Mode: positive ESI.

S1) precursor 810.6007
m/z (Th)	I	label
70.9824	558
117.8780	479
144.8368	494
212.0255	10000
212.0383	3450
246.1766	497
267.0783	538	C13H16O4P+
454.6905	501
512.9424	578
534.7285	538
Result: Likely the lipid PC 38:4 (C46H84NO8P, [M+H]+). Estimated probability 0.74. Eluted at 0.2 min.

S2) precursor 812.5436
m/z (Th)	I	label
211.9958	10000	C4H7NO7P+
518.7899	2448
Result: Tentative composition C44H79NO10P+. Estimated probability 0.57. Eluted at 0.8 min.

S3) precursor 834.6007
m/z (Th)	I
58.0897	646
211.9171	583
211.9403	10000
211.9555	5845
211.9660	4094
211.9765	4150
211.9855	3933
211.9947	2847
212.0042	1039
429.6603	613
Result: Tentative composition C48H85NO8P+. Much of the strong signal is not assigned to this ion. Eluted at 1.3 min.

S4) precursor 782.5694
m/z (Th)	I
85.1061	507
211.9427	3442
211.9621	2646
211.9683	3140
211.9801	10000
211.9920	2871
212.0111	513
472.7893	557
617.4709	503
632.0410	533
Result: Tentative composition C44H81NO8P+. Much of the strong signal is not assigned to this ion. Eluted at 1.5 min.

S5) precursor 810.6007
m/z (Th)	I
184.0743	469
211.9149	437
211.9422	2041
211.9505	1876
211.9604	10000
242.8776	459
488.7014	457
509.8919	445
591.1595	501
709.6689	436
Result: Tentative composition C46H85NO8P+. Eluted at 2.6 min.

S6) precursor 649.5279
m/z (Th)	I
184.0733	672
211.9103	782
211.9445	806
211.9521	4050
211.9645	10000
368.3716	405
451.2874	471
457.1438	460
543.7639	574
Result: Tentative composition C35H74N2O6P+. Much of the strong signal is not assigned to this ion. Eluted at 2.6 min.

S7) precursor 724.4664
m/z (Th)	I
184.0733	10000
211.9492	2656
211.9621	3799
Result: Formula candidates: C36H70NO11S+ 0.08. Eluted at 3.3 min.

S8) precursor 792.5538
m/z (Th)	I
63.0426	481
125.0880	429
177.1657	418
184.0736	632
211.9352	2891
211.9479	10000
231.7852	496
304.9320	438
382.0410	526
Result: Tentative composition C45H79NO8P+. Much of the strong signal is not assigned to this ion. Eluted at 4.9 min.

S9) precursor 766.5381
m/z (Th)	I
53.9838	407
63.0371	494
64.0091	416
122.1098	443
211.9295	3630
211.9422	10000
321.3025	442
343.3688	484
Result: Tentative composition C43H77NO8P+. Much of the strong signal is not assigned to this ion. Eluted at 5.8 min.

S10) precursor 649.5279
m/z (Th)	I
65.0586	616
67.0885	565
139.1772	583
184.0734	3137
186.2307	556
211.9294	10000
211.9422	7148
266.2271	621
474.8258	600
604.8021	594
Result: Tentative composition C35H74N2O6P+. This spectrum alone may not be enough to confirm it. Much of the strong signal is not assigned to this ion. Eluted at 6.6 min.

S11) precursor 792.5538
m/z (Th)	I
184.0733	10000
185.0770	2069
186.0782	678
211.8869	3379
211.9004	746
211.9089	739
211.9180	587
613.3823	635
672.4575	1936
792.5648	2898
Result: Tentative composition C45H79NO8P+. Likely class: Glycerophospholipids. Estimated probability 0.81. Eluted at 9.6 min.

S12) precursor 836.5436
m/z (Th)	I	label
76.8795	545
110.0106	573
165.9930	555
184.0733	10000
227.2895	649
289.8528	646
540.3099	670	C28H47NO7P+
713.0945	1151
713.1588	1214
780.9962	650
Result: Likely the lipid PC 38:7;O2 (C46H78NO10P, [M+H]+). Estimated probability 0.75. Eluted at 10.5 min.

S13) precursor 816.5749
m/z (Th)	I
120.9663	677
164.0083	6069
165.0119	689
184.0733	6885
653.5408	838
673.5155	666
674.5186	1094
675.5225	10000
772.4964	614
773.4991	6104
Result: Tentative composition C44H83NO10P+. This scan alone may not settle the call. Eluted at 14.3 min.

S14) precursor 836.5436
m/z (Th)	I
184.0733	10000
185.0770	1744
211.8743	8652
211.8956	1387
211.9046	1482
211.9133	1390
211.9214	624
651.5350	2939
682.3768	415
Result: The ion is C46H79NO10P+. This scan alone may not settle the call. Eluted at 15.6 min.

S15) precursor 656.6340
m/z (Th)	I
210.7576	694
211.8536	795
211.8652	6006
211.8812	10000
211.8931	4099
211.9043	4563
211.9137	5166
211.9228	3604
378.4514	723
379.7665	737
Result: Reads as inorganic or metal-containing ion. This scan alone may not settle the call. Estimated probability 0.78. Eluted at 15.7 min.

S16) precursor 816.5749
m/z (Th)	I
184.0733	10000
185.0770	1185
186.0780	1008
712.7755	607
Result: Likely the lipid PS 38:2 (C44H82NO10P, [M+H]+). This scan alone may not settle the call. Estimated probability 0.89. Eluted at 18.2 min.

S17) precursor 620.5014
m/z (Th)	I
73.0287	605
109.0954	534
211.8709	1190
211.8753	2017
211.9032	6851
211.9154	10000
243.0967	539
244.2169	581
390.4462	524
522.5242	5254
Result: The ion is C34H71NO6P+. This scan alone may not settle the call. Much of the strong signal is not assigned to this ion. Eluted at 18.5 min.

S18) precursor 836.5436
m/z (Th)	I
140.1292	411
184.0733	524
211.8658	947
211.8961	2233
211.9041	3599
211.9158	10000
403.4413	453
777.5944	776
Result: Tentative composition C46H79NO10P+. Much of the strong signal is not assigned to this ion. Eluted at 18.7 min.

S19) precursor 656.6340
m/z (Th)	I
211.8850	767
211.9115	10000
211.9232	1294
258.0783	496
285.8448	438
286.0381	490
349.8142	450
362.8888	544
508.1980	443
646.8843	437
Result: Reads as inorganic or metal-containing ion. Estimated probability 0.80. Eluted at 18.8 min.

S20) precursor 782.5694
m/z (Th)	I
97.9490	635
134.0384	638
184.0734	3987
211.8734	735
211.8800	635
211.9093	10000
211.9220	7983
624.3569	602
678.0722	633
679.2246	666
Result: Tentative composition C44H81NO8P+. Much of the strong signal is not assigned to this ion. Eluted at 19.9 min.

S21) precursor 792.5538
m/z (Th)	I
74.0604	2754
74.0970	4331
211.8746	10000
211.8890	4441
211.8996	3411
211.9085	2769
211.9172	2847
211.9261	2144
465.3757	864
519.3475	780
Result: Low-mass fragments fit 74.0970 C4H12N+, 74.0604 C3H8NO+. Eluted at 21.4 min.

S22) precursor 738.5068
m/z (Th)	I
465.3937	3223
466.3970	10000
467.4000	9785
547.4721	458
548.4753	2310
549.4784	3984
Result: Tentative composition C41H73NO8P+. This spectrum alone may not be enough to confirm it. Eluted at 21.4 min.

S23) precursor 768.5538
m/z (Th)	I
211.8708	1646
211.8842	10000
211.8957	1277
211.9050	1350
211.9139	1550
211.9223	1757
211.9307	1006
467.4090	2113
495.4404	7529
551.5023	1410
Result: Tentative composition C43H79NO8P+. Much of the strong signal is not assigned to this ion. Eluted at 23.7 min.

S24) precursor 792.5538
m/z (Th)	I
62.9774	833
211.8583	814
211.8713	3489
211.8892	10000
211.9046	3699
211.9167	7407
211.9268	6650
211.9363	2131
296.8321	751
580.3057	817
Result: Tentative composition C45H79NO8P+. Much of the strong signal is not assigned to this ion. Eluted at 24.9 min.

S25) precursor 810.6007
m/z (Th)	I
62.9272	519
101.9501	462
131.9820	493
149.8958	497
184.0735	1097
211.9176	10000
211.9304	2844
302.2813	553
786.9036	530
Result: The ion is C46H85NO8P+. Much of the strong signal is not assigned to this ion. Eluted at 25.0 min.

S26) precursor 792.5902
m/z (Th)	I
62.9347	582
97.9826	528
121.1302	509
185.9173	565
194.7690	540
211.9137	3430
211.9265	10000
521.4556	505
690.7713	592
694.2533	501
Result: Tentative composition C46H83NO7P+. Much of the strong signal is not assigned to this ion. Eluted at 25.3 min.

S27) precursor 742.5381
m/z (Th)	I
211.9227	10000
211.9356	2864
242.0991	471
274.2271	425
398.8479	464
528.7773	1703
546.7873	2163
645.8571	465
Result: Tentative composition C41H77NO8P+. Much of the strong signal is not assigned to this ion. Eluted at 28.0 min.

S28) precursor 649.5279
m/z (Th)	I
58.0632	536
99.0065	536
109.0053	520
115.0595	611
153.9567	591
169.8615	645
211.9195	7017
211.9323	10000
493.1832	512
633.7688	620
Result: Reads as inorganic or metal-containing ion. Estimated probability 0.65. Eluted at 28.1 min.

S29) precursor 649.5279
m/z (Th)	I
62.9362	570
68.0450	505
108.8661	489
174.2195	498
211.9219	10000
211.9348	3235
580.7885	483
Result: Reads as inorganic or metal-containing ion. Estimated probability 0.65. Eluted at 28.9 min.

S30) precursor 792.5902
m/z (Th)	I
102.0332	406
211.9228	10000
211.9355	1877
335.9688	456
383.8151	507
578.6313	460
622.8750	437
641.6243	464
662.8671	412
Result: Tentative composition C46H83NO7P+. Much of the strong signal is not assigned to this ion. Eluted at 29.2 min.

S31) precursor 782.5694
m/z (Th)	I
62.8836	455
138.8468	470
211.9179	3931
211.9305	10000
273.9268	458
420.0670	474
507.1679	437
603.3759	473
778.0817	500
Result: Tentative composition C44H81NO8P+. Much of the strong signal is not assigned to this ion. Eluted at 29.5 min.

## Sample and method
Sample origin: Saccharomyces cerevisiae
Acquired on: Q Exactive
Study design: Targeted lipidomics validation of LipidCreator transition lists in a yeast lipid matrix. Target lipids were spiked into Saccharomyces cerevisiae extract alongside decoy lipids to assess true and false identifications. No experimental group comparison is designed.
Method: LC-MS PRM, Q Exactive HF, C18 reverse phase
Material: yeast lipid extract spiked with target lipid standards
Dataset: MetaboLights MTBLS1376 - GNPS LipidCreator workbench to probe the lipidomic landscape - Targeted lipidomics analysis of S. cerevisiae to determine true and false identification
